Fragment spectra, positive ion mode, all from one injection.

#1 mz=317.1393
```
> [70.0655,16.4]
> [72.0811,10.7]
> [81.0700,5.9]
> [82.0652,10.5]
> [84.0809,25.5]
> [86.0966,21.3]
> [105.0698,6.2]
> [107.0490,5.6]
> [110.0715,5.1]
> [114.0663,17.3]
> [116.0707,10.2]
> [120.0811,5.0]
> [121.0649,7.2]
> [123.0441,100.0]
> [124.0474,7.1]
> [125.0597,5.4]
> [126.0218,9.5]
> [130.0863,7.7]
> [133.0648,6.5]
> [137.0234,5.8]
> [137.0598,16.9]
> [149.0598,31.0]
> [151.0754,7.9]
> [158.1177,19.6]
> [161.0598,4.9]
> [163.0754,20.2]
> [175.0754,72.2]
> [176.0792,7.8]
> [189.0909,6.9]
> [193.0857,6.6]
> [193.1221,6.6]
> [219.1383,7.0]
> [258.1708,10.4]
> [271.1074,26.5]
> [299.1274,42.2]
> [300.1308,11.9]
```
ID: Small ions: 158.1177 C8H16NO2+, 86.0966 C5H12N+, 84.0809 C5H10N+, 72.0811 C4H10N+, 70.0655 C4H8N+. Possible markers: 86.0966 (leucine or isoleucine immonium), 84.0809 (lysine or pipecolate immonium), 70.0655 (proline immonium). Elutes at 2.1 min.

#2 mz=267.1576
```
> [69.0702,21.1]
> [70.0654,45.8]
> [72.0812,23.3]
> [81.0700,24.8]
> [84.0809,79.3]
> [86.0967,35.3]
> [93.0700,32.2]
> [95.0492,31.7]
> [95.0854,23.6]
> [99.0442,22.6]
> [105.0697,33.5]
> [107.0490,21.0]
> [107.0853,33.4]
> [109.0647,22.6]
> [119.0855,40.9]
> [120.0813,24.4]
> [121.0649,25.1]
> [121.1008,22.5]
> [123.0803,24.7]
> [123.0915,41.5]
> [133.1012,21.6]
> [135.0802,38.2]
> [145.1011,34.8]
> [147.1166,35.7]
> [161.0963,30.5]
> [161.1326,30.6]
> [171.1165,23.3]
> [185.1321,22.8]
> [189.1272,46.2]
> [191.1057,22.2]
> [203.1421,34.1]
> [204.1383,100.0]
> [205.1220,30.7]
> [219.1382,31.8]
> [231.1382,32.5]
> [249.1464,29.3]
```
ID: Mass differences fit H2O to 249.1464, CH2O2 + H2O to 203.1421. Small ions: 147.1166 C11H15+, 123.0915 C7H11N2+, 119.0855 C9H11+, 84.0809 C5H10N+, 70.0654 C4H8N+. Possible markers: 84.0809 (lysine or pipecolate immonium), 70.0654 (proline immonium). Elutes at 2.1 min.

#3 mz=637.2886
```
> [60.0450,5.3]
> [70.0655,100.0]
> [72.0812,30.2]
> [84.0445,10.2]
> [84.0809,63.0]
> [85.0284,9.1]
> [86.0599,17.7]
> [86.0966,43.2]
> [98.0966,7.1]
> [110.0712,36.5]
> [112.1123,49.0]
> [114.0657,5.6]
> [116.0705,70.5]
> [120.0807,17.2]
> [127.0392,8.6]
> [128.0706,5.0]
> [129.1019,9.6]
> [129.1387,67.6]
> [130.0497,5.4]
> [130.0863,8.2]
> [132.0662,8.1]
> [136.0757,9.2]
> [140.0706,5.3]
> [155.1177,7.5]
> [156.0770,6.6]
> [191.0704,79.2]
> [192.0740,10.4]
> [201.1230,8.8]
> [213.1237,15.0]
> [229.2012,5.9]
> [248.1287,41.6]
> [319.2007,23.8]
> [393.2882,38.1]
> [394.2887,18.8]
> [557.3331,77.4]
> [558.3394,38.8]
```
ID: Mass differences fit SO3 to 557.3331. Small ions: 129.1387 C7H17N2+, 116.0705 C5H10NO2+, 112.1123 C7H14N+, 84.0809 C5H10N+, 70.0655 C4H8N+. Possible markers: 84.0809 (lysine or pipecolate immonium), 70.0655 (proline immonium). Elutes at 2.1 min.

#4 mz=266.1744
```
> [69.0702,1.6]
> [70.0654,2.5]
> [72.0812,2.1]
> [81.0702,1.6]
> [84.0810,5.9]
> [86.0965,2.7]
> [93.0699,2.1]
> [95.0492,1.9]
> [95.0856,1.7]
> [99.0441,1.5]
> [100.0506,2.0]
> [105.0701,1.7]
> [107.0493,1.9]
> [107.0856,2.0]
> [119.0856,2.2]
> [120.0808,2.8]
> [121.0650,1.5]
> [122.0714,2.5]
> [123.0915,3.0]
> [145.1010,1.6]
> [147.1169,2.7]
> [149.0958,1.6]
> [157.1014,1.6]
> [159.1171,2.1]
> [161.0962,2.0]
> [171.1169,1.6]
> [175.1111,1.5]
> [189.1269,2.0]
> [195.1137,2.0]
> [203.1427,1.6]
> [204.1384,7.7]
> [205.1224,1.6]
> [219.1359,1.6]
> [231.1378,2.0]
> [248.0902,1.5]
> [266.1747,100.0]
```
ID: Mass differences fit H2O + NH3 to 231.1378, C3H9NO2 to 175.1111. Ion formula probably C15H24NO3+. Estimated probability 0.79. Elutes at 2.1 min.
Ranked candidates for C15H20O3 [M+NH4]+: Quadrone, CC1(C)CC23C4COC(=O)C2CCC1C3CC4=O: 0.14; C=C1CC2OC(=O)C(C)C2CC2C1CC1OC12C: 0.03; none of these: 0.83

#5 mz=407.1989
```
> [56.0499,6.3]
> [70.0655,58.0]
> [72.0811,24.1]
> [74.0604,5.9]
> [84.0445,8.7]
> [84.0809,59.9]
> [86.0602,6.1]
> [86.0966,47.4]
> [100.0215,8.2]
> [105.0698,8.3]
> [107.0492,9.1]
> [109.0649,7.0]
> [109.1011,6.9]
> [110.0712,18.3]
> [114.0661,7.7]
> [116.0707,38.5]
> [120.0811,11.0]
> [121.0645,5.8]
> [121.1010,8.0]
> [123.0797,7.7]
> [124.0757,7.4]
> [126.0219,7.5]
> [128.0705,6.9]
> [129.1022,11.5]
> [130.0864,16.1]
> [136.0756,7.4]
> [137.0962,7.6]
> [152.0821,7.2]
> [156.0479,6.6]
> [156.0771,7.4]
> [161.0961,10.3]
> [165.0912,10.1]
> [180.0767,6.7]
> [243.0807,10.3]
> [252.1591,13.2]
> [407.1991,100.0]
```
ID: Small ions: 116.0707 C5H10NO2+, 86.0966 C5H12N+, 84.0809 C5H10N+, 72.0811 C4H10N+, 70.0655 C4H8N+. Possible markers: 86.0966 (leucine or isoleucine immonium), 84.0809 (lysine or pipecolate immonium), 70.0655 (proline immonium). Ranked ion formulas (unconfirmed): C21H31N2O4S+ (score 0.24, explains 91%). Elutes at 2.1 min.

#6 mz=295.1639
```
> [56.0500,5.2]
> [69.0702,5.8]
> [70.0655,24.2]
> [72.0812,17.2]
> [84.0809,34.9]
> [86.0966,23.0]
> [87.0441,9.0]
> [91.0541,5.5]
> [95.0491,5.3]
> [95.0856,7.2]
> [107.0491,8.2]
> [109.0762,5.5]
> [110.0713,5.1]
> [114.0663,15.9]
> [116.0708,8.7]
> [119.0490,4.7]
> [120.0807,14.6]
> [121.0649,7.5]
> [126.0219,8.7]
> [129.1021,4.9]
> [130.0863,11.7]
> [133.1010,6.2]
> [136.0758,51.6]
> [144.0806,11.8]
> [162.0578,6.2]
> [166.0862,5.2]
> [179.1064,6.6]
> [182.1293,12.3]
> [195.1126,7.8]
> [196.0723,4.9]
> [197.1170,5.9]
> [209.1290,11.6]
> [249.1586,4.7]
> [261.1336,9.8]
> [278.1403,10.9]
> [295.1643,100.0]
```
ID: [M+H]+ of C15H22N2O4; a weak lead is H-Tyr-Ile-OH, CCC(C)C(NC(=O)C(N)Cc1ccc(O)cc1)C(=O)O or something close to it. This scan alone may not settle the call. Estimated probability 0.68. Elutes at 2.1 min.
Ranked candidates for C15H22N2O4 [M+H]+: H-Tyr-Ile-OH, CCC(C)C(NC(=O)C(N)Cc1ccc(O)cc1)C(=O)O: 0.12; H-Tyr-Leu-OH, CC(C)CC(NC(=O)C(N)Cc1ccc(O)cc1)C(=O)O: 0.06; none of these: 0.82

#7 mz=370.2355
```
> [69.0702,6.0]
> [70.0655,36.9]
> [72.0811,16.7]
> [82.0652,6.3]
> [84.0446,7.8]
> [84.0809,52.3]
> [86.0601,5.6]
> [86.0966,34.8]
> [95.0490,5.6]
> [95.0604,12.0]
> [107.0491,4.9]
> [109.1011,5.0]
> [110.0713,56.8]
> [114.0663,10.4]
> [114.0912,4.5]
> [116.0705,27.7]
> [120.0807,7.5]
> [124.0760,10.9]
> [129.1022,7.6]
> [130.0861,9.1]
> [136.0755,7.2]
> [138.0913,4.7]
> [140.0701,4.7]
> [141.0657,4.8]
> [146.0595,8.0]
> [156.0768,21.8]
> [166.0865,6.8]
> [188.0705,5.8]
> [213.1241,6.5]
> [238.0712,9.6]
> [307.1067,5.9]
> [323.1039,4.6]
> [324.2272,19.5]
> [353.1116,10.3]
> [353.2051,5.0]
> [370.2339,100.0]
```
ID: Ion formula probably C18H32N3O5+. This scan alone may not settle the call. Estimated probability 0.59. Elutes at 2.1 min.

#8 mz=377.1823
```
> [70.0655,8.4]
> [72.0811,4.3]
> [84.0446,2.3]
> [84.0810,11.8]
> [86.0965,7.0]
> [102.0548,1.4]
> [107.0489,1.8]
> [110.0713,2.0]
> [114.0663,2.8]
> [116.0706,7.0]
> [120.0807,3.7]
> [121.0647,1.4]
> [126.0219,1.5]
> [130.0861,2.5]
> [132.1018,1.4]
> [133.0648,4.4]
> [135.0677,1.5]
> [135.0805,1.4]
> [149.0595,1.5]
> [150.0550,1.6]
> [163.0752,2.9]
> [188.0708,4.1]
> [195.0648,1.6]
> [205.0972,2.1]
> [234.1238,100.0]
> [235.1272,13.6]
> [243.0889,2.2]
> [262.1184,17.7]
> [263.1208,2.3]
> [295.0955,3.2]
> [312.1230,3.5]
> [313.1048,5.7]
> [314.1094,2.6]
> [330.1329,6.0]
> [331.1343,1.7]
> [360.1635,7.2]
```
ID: [M+H]+ of C18H24N4O5; a weak lead is Asn-Phe-Pro, NC(=O)CC(N)C(=O)NC(Cc1ccccc1)C(=O)N1CCCC1C(=O)O or something close to it. Estimated probability 0.51. Elutes at 2.1 min.
Ranked candidates for C18H24N4O5 [M+H]+: Asn-Phe-Pro, NC(=O)CC(N)C(=O)NC(Cc1ccccc1)C(=O)N1CCCC1C(=O)O: 0.41; Phe-Asn-Pro, NC(=O)CC(NC(=O)C(N)Cc1ccccc1)C(=O)N1CCCC1C(=O)O: 0.11; NCC(=O)NCC(=O)NC(Cc1ccccc1)C(=O)N1CCCC1C(=O)O: 0.07; none of these: 0.41

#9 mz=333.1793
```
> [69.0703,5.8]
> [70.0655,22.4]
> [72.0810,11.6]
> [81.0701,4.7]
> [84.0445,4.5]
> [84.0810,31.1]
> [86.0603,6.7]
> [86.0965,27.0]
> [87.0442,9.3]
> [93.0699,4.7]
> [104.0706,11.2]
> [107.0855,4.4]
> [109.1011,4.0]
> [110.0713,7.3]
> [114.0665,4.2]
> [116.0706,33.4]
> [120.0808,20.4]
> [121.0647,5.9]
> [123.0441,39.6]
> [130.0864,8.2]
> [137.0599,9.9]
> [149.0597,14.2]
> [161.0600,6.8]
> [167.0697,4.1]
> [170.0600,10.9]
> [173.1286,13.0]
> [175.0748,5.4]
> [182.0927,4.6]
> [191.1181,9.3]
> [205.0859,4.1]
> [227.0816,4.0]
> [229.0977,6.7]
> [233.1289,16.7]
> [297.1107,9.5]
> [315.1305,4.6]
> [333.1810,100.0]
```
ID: Ion C18H25N2O4+, likely [M+H]+ of C18H24N2O4; structure open. Likely class: Carboxylic acids and derivatives. This scan alone may not settle the call. Estimated probability 0.74. Elutes at 2.1 min.

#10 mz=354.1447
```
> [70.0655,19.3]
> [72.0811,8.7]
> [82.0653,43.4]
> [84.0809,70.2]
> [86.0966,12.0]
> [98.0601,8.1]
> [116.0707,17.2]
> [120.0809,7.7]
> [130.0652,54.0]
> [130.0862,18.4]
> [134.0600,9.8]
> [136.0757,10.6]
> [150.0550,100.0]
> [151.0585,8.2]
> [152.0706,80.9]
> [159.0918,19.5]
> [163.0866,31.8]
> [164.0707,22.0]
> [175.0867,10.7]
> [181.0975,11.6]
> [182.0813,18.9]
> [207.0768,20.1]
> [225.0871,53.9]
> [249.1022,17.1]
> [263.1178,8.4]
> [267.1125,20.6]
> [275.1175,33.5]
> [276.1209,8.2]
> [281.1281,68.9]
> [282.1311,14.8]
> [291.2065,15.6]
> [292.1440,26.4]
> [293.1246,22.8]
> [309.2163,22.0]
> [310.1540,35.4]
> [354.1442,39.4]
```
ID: Mass differences fit CO2 to 310.1540. Tentatively Cc1ncc(CO)c(C2NC(C(=O)O)Cc3c2[nH]c2ccccc32)c1O (C19H19N3O4, [M+H]+). Estimated probability 0.53. Elutes at 2.1 min.
Ranked candidates for C19H19N3O4 [M+H]+: Cc1ncc(CO)c(C2NC(C(=O)O)Cc3c2[nH]c2ccccc32)c1O: 0.53; none of these: 0.47

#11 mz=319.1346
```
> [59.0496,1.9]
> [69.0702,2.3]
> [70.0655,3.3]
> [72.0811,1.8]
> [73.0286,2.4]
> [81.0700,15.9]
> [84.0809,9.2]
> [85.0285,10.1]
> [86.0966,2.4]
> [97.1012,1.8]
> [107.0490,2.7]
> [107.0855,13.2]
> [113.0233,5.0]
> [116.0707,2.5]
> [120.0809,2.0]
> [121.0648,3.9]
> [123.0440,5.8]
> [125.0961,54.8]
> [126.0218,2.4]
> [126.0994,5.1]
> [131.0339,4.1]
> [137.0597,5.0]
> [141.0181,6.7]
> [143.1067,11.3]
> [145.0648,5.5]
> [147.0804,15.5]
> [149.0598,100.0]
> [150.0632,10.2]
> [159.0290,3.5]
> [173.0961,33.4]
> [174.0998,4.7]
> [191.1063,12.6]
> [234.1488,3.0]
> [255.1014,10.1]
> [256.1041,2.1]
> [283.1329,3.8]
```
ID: Small ions: 113.0233 C5H5O3+, 107.0855 C8H11+, 85.0285 C4H5O2+, 84.0809 C5H10N+, 81.0700 C6H9+. Elutes at 2.1 min.

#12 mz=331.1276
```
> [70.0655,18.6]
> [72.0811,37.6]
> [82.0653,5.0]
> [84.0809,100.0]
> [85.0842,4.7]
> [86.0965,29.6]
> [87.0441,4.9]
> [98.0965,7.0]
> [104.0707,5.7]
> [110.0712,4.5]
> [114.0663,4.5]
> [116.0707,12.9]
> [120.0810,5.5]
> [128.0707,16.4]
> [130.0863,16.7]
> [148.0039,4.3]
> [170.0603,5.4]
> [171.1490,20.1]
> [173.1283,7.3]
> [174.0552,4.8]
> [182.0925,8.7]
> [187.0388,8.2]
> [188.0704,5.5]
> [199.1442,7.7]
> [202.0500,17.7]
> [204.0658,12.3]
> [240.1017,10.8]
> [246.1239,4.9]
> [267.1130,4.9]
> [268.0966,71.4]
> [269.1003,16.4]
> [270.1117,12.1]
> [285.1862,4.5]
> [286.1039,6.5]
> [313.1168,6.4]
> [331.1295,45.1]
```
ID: Small ions: 116.0707 C5H10NO2+, 86.0965 C5H12N+, 84.0809 C5H10N+, 72.0811 C4H10N+, 70.0655 C4H8N+. Possible markers: 86.0965 (leucine or isoleucine immonium), 84.0809 (lysine or pipecolate immonium), 70.0655 (proline immonium). Ranked ion formulas (unconfirmed): C17H19N2O5+ (score 0.83, explains 86%). If right, neutral C17H18N2O5, [M+H]+. Elutes at 2.1 min.

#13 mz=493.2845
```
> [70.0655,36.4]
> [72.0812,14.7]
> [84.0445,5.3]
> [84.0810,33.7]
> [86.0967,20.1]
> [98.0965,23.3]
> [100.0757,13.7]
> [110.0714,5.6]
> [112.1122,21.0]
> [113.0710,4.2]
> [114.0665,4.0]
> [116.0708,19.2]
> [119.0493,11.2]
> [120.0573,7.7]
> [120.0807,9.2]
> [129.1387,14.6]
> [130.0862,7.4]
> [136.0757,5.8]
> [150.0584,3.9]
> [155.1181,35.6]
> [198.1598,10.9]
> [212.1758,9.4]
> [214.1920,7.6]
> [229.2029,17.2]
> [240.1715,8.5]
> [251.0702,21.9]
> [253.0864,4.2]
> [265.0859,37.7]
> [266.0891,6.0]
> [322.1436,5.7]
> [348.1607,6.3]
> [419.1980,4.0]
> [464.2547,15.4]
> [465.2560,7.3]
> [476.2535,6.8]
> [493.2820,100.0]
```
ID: [M+H]+ of C28H36N4O4; a weak lead is O=C1C2c3cc(ccc3OC2c2ccc(O)cc2)C2CC(O)=NCCCN1CCCCNCCCN2 or something close to it. Estimated probability 0.51. Elutes at 2.1 min.
Ranked candidates for C28H36N4O4 [M+H]+: O=C1C2c3cc(ccc3OC2c2ccc(O)cc2)C2CC(O)=NCCCN1CCCCNCCCN2: 0.37; O=C1CC2NCCCNCCCCN(CCCN1)C(=O)C=Cc1ccc(O)c(c1)Oc1ccc2cc1: 0.06; O=C1CC2NCCCCNCCCN(CCCN1)C(=O)C1c3cc2ccc3OC1c1ccc(O)cc1: 0.04; O=C1CC2NCCCNCCCCN(CCCN1)C(=O)C1c3c(cccc32)OC1c1ccc(O)cc1: 0.04; none of these: 0.49

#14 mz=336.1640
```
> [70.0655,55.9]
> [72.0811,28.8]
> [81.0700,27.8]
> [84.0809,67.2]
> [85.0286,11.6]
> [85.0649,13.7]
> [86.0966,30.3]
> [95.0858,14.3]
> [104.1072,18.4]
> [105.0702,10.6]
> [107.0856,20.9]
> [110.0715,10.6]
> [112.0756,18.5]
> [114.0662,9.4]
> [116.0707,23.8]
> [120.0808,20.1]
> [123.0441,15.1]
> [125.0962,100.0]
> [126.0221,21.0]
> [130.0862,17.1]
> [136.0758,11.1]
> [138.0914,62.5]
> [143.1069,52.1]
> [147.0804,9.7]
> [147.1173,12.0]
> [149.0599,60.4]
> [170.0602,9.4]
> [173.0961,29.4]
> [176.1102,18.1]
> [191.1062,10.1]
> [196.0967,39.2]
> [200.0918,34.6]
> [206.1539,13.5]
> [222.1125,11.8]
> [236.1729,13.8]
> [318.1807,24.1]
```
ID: Ion formula probably C14H26NO8+. This ion alone may not settle the call. Estimated probability 0.78. Elutes at 2.1 min.

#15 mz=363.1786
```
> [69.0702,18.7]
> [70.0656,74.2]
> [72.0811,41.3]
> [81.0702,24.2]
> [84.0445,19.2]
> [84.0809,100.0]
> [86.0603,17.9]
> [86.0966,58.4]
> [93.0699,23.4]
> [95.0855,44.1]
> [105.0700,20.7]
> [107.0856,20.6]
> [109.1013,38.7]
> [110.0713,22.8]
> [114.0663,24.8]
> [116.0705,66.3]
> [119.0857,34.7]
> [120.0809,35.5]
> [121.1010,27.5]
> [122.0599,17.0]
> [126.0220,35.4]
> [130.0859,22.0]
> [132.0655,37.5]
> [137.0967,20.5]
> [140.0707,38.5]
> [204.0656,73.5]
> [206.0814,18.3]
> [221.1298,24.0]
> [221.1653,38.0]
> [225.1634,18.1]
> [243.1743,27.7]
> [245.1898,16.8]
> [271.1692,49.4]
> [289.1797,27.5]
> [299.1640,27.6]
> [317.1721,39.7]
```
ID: Mass differences fit CH2O2 to 317.1721, CH2O2 + H2O to 299.1640, C2H2O3 to 289.1797. Small ions: 116.0705 C5H10NO2+, 95.0855 C7H11+, 86.0966 C5H12N+, 84.0809 C5H10N+, 70.0656 C4H8N+. Possible markers: 86.0966 (leucine or isoleucine immonium), 84.0809 (lysine or pipecolate immonium), 70.0656 (proline immonium). Elutes at 2.1 min.

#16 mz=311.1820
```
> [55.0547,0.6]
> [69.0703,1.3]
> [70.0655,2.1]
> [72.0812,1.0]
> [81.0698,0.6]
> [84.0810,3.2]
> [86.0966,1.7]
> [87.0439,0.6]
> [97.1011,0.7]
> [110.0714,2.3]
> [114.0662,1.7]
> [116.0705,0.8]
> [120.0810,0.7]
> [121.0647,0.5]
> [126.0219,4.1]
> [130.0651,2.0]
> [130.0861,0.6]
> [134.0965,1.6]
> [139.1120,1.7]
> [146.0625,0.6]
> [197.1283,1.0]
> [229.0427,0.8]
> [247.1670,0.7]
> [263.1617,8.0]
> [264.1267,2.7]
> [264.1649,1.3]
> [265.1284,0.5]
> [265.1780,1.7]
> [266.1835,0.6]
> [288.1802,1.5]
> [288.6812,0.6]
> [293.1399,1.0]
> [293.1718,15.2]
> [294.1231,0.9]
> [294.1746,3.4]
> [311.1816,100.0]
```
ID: Mass differences fit H2O to 293.1718, CH2O2 to 265.1780. Small ions: 139.1120 C9H15O+, 86.0966 C5H12N+, 84.0810 C5H10N+, 70.0655 C4H8N+, 69.0703 C5H9+. Possible markers: 84.0810 (lysine or pipecolate immonium). Ranked ion formulas (unconfirmed): C12H27N2O7+ (score 0.14, explains 65%). Elutes at 2.1 min.

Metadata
Source: Mus musculus
Acquired on: Q Exactive
Preparation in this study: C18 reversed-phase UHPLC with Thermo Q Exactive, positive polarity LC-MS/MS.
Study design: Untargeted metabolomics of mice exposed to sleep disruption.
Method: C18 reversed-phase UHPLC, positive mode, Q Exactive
Strain: C57BL/6N
Treatment: sleep disruption (group not specified)
Study: ONR MouseStudy
Keywords: Sleep disruption
